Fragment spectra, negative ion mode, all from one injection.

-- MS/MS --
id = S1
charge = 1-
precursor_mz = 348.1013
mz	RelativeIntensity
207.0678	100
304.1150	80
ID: [M-H]- of C16H19N3O4S; a weak lead is Ampicillin, CC1(C)SC2C(NC(=O)C(N)c3ccccc3)C(=O)N2C1C(=O)O or something close to it. This scan alone may not settle the call. (p = 0.68). Eluted at 2879 s. Collision energy 35.
Structure candidates for C16H19N3O4S [M-H]-, most likely first: Ampicillin, CC1(C)SC2C(NC(=O)C(N)c3ccccc3)C(=O)N2C1C(=O)O 68%; Penicillin T, CC1(C)SC2C(NC(=O)Cc3ccc(N)cc3)C(=O)N2C1C(=O)O 3%; something else 29%
Peak formulas, by exact mass: 304.1150 = C15H18N3O2S- (CO2 lost)

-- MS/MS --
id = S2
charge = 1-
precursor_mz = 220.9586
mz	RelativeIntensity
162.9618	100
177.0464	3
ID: Composition C8H5Cl2O3-; not identified further. The selected precursor is its M+2 isotope peak. Eluted at 2879 s. Collision energy 35.

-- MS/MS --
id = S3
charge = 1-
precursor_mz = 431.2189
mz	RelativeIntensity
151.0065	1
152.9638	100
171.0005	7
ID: Tentative composition C21H36O7P-. This scan alone may not settle the call. Some main peaks are unassigned, so the spectrum may be mixed. Eluted at 2880 s. Collision energy 35.

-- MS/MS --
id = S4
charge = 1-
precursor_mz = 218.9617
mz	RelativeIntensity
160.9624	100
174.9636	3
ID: Composition C8H5Cl2O3-; not identified further. This scan alone may not settle the call. Some main peaks are unassigned, so the spectrum may be mixed. Eluted at 2880 s. Collision energy 35.

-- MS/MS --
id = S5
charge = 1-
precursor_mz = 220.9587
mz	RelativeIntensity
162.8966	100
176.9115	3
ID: Tentative composition C8H5Cl2O3-. The selected precursor is its M+2 isotope peak. Eluted at 2881 s. Collision energy 35.

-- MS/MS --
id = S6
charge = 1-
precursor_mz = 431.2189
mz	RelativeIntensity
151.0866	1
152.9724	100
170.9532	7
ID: Tentative composition C21H36O7P-. This scan alone may not settle the call. Some main peaks are unassigned, so the spectrum may be mixed. Eluted at 2882 s. Collision energy 35.

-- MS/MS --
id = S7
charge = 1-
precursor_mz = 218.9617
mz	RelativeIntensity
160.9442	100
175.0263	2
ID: Tentative composition C8H5Cl2O3-. This scan alone may not settle the call. Some main peaks are unassigned, so the spectrum may be mixed. Eluted at 2882 s. Collision energy 35.

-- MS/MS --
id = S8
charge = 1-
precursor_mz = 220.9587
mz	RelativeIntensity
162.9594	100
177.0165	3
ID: Composition C8H5Cl2O3-; not identified further. The selected precursor is its M+2 isotope peak. Eluted at 2883 s. Collision energy 35.

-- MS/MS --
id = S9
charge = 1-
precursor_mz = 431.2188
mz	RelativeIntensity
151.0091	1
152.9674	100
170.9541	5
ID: Tentative composition C21H36O7P-. This scan alone may not settle the call. Some main peaks are unassigned, so the spectrum may be mixed. Eluted at 2884 s. Collision energy 35.

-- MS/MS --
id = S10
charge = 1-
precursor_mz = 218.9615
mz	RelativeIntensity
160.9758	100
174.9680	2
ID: Tentative composition C8H5Cl2O3-. Some main peaks are unassigned, so the spectrum may be mixed. Eluted at 2884 s. Collision energy 35.

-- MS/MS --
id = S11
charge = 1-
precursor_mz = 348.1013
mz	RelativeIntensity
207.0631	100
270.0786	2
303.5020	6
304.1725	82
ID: [M-H]- of C16H19N3O4S; a weak lead is Ampicillin, CC1(C)SC2C(NC(=O)C(N)c3ccccc3)C(=O)N2C1C(=O)O or something close to it. This scan alone may not settle the call. (p = 0.68). Eluted at 2884 s. Collision energy 35.
Structure candidates for C16H19N3O4S [M-H]-, most likely first: Ampicillin, CC1(C)SC2C(NC(=O)C(N)c3ccccc3)C(=O)N2C1C(=O)O 68%; Penicillin T, CC1(C)SC2C(NC(=O)Cc3ccc(N)cc3)C(=O)N2C1C(=O)O 3%; something else 29%

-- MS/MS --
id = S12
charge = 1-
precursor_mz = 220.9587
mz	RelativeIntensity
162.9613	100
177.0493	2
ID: Composition C8H5Cl2O3-; not identified further. The selected precursor is its M+2 isotope peak. Eluted at 2885 s. Collision energy 35.

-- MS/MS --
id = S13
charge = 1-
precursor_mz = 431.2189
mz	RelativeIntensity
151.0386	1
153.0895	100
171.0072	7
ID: Tentative composition C21H36O7P-. This scan alone may not settle the call. Eluted at 2885 s. Collision energy 35.

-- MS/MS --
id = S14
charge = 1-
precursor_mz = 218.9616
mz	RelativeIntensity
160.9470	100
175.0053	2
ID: Tentative composition C8H5Cl2O3-. Some main peaks are unassigned, so the spectrum may be mixed. Eluted at 2886 s. Collision energy 35.

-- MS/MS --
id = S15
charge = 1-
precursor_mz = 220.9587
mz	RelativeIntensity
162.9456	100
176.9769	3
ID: Tentative composition C8H5Cl2O3-. The selected precursor is its M+2 isotope peak. Eluted at 2886 s. Collision energy 35.

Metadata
Listed for the study as a whole: Jatropha curcas, blank sample
Instrument: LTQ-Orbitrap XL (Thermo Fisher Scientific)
This injection: dev stage: stage 2; organism: Jatropha curcas; tissue: fruit
Dataset: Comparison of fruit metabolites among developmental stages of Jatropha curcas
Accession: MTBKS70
